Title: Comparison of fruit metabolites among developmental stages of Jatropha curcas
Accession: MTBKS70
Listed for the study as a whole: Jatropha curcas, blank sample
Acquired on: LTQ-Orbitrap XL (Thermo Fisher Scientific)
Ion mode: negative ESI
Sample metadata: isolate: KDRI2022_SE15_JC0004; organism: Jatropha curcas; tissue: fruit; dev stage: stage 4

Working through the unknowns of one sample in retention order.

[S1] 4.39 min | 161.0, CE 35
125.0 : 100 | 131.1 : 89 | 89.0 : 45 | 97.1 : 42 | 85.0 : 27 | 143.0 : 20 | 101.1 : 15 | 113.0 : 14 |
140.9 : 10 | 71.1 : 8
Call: Tentative composition C6H3Cl2O-. A better scan would help confirm this.

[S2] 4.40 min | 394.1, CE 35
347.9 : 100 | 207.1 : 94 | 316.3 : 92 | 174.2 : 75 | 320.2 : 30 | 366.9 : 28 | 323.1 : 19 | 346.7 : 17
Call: Tentative composition C17H20N3O6S-. This ion alone may not settle the call.

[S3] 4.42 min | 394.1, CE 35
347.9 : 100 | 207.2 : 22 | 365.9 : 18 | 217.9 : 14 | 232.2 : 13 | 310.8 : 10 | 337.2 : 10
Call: Tentative composition C17H20N3O6S-. This ion alone may not settle the call.

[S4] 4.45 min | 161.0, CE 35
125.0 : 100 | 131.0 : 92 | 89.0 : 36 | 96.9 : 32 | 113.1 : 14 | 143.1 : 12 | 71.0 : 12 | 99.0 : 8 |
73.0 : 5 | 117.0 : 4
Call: Tentative composition C6H3Cl2O-. A better scan would help confirm this.

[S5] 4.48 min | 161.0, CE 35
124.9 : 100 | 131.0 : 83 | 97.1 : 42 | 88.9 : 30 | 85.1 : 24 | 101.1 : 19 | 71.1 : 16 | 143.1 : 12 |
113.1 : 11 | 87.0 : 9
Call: Tentative composition C6H3Cl2O-. A better scan would help confirm this.

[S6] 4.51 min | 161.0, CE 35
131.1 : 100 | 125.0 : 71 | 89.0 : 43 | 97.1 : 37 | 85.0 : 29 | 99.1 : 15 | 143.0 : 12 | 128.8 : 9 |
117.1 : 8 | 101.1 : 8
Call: Composition C6H3Cl2O-; not identified further. Possibly formed in the source.

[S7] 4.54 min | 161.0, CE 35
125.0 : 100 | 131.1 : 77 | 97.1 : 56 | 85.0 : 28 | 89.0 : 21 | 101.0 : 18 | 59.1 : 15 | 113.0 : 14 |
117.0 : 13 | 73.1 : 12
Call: Composition C6H3Cl2O-; not identified further. Possibly formed in the source.

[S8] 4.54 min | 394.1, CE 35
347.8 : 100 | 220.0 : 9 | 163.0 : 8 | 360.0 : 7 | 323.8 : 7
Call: Tentative composition C17H20N3O6S-. This ion alone may not settle the call.

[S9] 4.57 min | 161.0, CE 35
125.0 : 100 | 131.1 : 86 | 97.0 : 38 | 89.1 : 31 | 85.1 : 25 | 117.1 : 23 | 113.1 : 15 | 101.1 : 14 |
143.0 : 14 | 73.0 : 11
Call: Tentative composition C6H3Cl2O-. Possibly formed in the source.

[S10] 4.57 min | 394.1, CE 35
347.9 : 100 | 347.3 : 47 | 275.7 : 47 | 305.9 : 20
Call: Tentative composition C17H20N3O6S-. This ion alone may not settle the call.

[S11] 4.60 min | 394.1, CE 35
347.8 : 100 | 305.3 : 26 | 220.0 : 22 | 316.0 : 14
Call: Tentative composition C17H20N3O6S-. This ion alone may not settle the call.

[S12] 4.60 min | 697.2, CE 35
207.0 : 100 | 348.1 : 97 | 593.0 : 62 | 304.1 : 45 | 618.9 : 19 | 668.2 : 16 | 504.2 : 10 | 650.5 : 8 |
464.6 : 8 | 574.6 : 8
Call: Likely Ampicillin, CC1(C)SC2C(NC(=O)C(N)c3ccccc3)C(=O)N2C1C(=O)O or a close isomer (C16H19N3O4S, [2M-H]-). This ion alone may not settle the call. Confidence 0.70.

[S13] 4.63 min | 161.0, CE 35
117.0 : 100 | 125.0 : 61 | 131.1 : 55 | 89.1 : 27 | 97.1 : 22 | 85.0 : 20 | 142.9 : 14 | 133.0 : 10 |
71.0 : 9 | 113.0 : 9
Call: Tentative composition C6H3Cl2O-. Possibly formed in the source.

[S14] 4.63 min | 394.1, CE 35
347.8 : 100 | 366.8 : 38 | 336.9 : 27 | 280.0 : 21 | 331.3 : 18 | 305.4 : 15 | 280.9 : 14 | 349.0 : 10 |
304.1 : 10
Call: Tentative composition C17H20N3O6S-. This ion alone may not settle the call.

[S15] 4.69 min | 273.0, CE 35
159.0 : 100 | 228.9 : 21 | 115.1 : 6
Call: Likely inorganic or metal-containing ion. Confidence 0.65.

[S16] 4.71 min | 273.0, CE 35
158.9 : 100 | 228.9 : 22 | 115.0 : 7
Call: Likely inorganic or metal-containing ion. Confidence 0.65.

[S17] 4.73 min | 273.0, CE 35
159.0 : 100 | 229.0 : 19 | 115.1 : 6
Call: Likely inorganic or metal-containing ion. Confidence 0.65.

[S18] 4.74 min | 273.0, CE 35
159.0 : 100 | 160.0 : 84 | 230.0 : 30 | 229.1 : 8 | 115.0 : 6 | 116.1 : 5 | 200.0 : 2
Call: Likely inorganic or metal-containing ion. A better scan would help confirm this. Confidence 0.78.

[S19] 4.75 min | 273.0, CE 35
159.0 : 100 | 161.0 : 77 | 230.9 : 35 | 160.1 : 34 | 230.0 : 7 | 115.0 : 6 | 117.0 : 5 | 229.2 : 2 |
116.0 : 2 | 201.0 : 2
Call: Likely inorganic or metal-containing ion. A better scan would help confirm this. Confidence 0.78.

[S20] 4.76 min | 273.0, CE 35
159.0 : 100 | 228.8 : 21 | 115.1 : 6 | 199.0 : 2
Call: Likely inorganic or metal-containing ion. Confidence 0.65.

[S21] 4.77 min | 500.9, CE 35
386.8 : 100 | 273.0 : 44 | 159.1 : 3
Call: Likely inorganic or metal-containing ion. A better scan would help confirm this. Confidence 0.78.

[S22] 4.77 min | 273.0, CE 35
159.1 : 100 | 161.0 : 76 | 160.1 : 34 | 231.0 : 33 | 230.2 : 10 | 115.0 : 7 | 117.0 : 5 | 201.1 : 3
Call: Likely inorganic or metal-containing ion. A better scan would help confirm this. Confidence 0.78.

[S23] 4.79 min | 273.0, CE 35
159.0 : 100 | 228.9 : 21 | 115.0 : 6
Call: Likely inorganic or metal-containing ion. A better scan would help confirm this. Confidence 0.78.

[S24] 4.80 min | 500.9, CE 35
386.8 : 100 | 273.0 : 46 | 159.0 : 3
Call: Likely inorganic or metal-containing ion. A better scan would help confirm this. Confidence 0.78.

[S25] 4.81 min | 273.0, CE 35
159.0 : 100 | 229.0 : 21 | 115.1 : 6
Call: Likely inorganic or metal-containing ion. Confidence 0.65.

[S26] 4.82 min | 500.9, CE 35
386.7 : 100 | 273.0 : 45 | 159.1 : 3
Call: Likely inorganic or metal-containing ion. A better scan would help confirm this. Confidence 0.78.

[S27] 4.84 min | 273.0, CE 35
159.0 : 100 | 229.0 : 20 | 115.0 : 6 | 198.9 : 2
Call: Likely inorganic or metal-containing ion. A better scan would help confirm this. Confidence 0.78.

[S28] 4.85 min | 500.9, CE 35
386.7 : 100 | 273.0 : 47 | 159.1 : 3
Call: Likely inorganic or metal-containing ion. A better scan would help confirm this. Confidence 0.78.

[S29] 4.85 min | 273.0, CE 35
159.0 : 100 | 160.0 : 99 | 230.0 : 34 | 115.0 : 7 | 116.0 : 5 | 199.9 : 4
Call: Likely inorganic or metal-containing ion. A better scan would help confirm this. Confidence 0.78.

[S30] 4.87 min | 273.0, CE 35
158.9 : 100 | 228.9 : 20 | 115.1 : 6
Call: Likely inorganic or metal-containing ion. A better scan would help confirm this. Confidence 0.78.

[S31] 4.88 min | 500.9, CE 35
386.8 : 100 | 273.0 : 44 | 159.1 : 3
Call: Likely inorganic or metal-containing ion. Confidence 0.80.

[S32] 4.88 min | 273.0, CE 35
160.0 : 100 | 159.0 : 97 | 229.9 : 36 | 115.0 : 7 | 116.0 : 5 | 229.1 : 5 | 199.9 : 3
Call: Likely inorganic or metal-containing ion. Confidence 0.80.

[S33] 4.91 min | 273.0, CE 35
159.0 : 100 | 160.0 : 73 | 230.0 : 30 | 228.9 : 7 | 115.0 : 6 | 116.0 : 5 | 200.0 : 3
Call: Likely inorganic or metal-containing ion. A better scan would help confirm this. Confidence 0.78.

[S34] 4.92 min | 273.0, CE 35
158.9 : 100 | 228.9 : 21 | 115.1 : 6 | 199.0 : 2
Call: Likely inorganic or metal-containing ion. A better scan would help confirm this. Confidence 0.78.
